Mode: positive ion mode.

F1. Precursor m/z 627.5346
627.5336 : 42% = precursor
339.2895 : 26% = C21H39O3+
135.1168 : 32% = C10H15+
133.1014 : 25% = C10H13+
121.1018 : 38% = C9H13+
109.1015 : 68% = C8H13+
107.0859 : 52% = C8H11+
97.1015 : 23% = C7H13+
95.0859 : 95% = C7H11+
93.0703 : 46% = C7H9+
91.9550 : 19%
91.9495 : 36%
83.0859 : 39% = C6H11+
81.0702 : 100% = C6H9+
79.0545 : 21% = C6H7+
71.0858 : 28% = C5H11+
69.0703 : 36% = C5H9+
67.0546 : 57% = C5H7+
-> Likely formula C41H72O5 ([M+H-H2O]+, ion C41H71O4+). Class: Glycerolipids. It comes off at 1219 s. Energy setting: 27.5.

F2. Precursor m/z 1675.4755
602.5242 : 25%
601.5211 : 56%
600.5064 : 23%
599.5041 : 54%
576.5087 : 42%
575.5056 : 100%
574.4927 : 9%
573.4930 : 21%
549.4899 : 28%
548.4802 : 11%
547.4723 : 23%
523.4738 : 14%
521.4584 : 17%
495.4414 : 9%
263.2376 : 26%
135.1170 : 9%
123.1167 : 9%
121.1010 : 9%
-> The ion is C106H196NO12+. Another ion of the same compound would help confirm this. Much of the strong signal is not assigned to this ion. It comes off at 1220 s. Energy setting: 27.5.

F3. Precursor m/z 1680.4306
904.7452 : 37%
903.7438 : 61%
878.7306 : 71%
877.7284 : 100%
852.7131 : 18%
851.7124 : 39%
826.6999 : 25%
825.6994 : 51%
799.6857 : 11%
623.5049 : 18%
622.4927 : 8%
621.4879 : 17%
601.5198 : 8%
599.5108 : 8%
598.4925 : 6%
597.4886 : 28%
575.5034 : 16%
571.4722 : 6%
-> Best ion formula, uncertain: C106H192NaO12+. Another ion of the same compound would help confirm this. Much of the strong signal is not assigned to this ion. It comes off at 1220 s. Energy setting: 27.5.

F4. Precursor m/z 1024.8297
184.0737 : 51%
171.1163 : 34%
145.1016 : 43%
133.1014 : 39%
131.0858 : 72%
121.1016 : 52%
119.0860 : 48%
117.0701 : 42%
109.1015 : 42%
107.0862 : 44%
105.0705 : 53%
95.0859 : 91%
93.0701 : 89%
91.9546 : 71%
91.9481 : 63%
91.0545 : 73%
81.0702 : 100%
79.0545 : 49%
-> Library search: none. No confident formula. By mass alone: 145.1016 C11H13+, 133.1014 C10H13+, 131.0858 C10H11+, 121.1016 C9H13+, 119.0860 C9H11+, 117.0701 C9H9+, 109.1015 C8H13+, 107.0862 C8H11+, 105.0705 C8H9+, 95.0859 C7H11+, 93.0701 C7H9+, 91.0545 C7H7+, 81.0702 C6H9+, 79.0545 C6H7+. It comes off at 1220 s. Energy setting: 27.5.

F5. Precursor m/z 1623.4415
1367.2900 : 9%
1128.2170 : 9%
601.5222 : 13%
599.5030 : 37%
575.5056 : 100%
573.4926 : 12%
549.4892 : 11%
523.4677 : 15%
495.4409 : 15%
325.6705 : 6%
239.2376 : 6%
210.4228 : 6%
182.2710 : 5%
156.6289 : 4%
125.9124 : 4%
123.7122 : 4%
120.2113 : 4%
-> The ion is C102H192NO12+. Another ion of the same compound would help confirm this. Much of the strong signal is not assigned to this ion. It comes off at 1221 s. Energy setting: 27.5.

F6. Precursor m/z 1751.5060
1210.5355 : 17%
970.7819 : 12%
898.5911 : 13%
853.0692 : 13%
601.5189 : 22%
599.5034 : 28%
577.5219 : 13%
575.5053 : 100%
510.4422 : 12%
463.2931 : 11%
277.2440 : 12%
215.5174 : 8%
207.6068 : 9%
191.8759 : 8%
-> Best ion formula, uncertain: C112H200NO12+. Another ion of the same compound would help confirm this. Much of the strong signal is not assigned to this ion. It comes off at 1221 s. Energy setting: 27.5.

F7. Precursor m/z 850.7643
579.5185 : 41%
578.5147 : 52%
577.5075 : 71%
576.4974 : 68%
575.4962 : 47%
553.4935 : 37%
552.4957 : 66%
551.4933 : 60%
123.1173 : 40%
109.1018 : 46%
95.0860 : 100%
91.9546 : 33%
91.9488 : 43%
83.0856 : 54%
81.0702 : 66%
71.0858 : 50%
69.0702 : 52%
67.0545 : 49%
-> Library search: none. No confident formula. By mass alone: 123.1173 C9H15+, 109.1018 C8H13+, 95.0860 C7H11+, 83.0856 C6H11+, 81.0702 C6H9+, 71.0858 C5H11+, 69.0702 C5H9+, 67.0545 C5H7+. It comes off at 1221 s. Energy setting: 27.5.

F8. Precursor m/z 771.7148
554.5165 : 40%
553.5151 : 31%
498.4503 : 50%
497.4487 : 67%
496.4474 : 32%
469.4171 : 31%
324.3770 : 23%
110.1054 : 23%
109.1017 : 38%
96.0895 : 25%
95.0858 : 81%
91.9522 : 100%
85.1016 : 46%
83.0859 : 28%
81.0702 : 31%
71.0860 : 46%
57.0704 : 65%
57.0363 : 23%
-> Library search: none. No confident formula. By mass alone: 109.1017 C8H13+, 95.0858 C7H11+, 85.1016 C6H13+, 83.0859 C6H11+, 81.0702 C6H9+, 71.0860 C5H11+, 57.0704 C4H9+. It comes off at 1221 s. Energy setting: 27.5.

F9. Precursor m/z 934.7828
662.1765 : 6%
647.4982 : 7%
612.6066 : 18%
589.5161 : 20%
494.1353 : 6%
327.2947 : 6%
264.2694 : 100% = C18H34N+
123.1171 : 7% = C9H15+
121.1019 : 7% = C9H13+
109.1016 : 9% = C8H13+
95.0860 : 17% = C7H11+
93.0702 : 7% = C7H9+
91.9495 : 19%
83.0858 : 13% = C6H11+
81.0702 : 15% = C6H9+
79.0544 : 10% = C6H7+
69.0702 : 9% = C5H9+
67.0545 : 11% = C5H7+
-> The ion is C60H104NO6+. Class: Glycerolipids. This scan alone may not settle the call. It comes off at 1221 s. Energy setting: 27.5.

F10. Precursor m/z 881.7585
881.7601 : 61% = precursor
599.5061 : 100% = C39H67O4+
543.4788 : 36% = C36H63O3+
525.4676 : 38% = C36H61O2+
339.2900 : 41% = C21H39O3+
261.2223 : 38% = C18H29O+
149.1332 : 28% = C11H17+
135.1172 : 49% = C10H15+
123.1173 : 30% = C9H15+
121.1017 : 48% = C9H13+
109.1017 : 56% = C8H13+
97.1015 : 43% = C7H13+
95.0859 : 86% = C7H11+
91.9507 : 33%
83.0858 : 54% = C6H11+
81.0702 : 97% = C6H9+
69.0702 : 42% = C5H9+
67.0546 : 57% = C5H7+
-> Best ion formula, uncertain: C57H101O6+. It comes off at 1223 s. Energy setting: 27.5.

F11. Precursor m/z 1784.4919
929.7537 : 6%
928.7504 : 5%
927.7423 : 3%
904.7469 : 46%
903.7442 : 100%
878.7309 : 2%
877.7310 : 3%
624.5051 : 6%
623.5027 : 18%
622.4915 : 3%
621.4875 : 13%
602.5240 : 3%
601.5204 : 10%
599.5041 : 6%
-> The ion is C114H200NaO12+. Another ion of the same compound would help confirm this. Much of the strong signal is not assigned to this ion. It comes off at 1223 s. Energy setting: 27.5.

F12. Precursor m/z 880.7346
880.7374 : 100% = precursor
624.4978 : 7% = C38H67NNaO4+
623.4955 : 7%
622.4921 : 4% = C39H67NaO4+•
601.5197 : 6%
600.4961 : 12%
599.4980 : 14%
598.4871 : 7%
578.5157 : 5%
577.5137 : 9%
576.5096 : 6%
123.1175 : 4% = C9H15+
97.8601 : 5%
96.0895 : 4%
95.0862 : 6% = C7H11+
91.9516 : 20%
81.0701 : 8% = C6H9+
67.0547 : 4% = C5H7+
-> Best ion formula, uncertain: C54H99NNaO6+. Another ion of the same compound would help confirm this. It comes off at 1223 s. Energy setting: 27.5.

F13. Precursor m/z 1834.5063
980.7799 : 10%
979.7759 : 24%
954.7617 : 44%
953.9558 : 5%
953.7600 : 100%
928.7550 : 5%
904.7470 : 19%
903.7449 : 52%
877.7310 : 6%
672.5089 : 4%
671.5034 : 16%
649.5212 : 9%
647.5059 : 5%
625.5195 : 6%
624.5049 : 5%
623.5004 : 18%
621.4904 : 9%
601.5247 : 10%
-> Best ion formula, uncertain: C120H201O12+. Another ion of the same compound would help confirm this. Much of the strong signal is not assigned to this ion. It comes off at 1223 s. Energy setting: 27.5.

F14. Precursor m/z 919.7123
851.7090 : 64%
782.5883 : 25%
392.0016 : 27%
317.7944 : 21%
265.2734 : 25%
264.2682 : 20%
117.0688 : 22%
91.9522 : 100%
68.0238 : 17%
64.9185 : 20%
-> The ion is C57H100KO6+. Another ion of the same compound would help confirm this. Much of the strong signal is not assigned to this ion. It comes off at 1224 s. Energy setting: 27.5.

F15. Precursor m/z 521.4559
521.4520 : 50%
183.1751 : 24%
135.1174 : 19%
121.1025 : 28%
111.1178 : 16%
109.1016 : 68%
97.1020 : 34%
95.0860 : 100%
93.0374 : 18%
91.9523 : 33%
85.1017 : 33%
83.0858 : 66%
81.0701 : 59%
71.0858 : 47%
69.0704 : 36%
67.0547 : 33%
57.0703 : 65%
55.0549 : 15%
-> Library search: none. Formula candidates: C33H61O4+ (89% of fragment height). Under C33H61O4+: peaks explained: 183.1751 C12H23O+, 135.1174 C10H15+, 121.1025 C9H13+, 111.1178 C8H15+, 109.1016 C8H13+, 97.1020 C7H13+, 95.0860 C7H11+, 85.1017 C6H13+, 83.0858 C6H11+, 81.0701 C6H9+, 71.0858 C5H11+, 69.0704 C5H9+, 67.0547 C5H7+, 57.0703 C4H9+, 55.0549 C4H7+. It comes off at 1224 s. Energy setting: 27.5.

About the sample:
Instrument: Thermo Q Exactive Orbitrap
Study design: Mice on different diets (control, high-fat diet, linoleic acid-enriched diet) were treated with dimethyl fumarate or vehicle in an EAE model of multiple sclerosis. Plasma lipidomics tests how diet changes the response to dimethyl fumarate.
Run type: pooled QC
Run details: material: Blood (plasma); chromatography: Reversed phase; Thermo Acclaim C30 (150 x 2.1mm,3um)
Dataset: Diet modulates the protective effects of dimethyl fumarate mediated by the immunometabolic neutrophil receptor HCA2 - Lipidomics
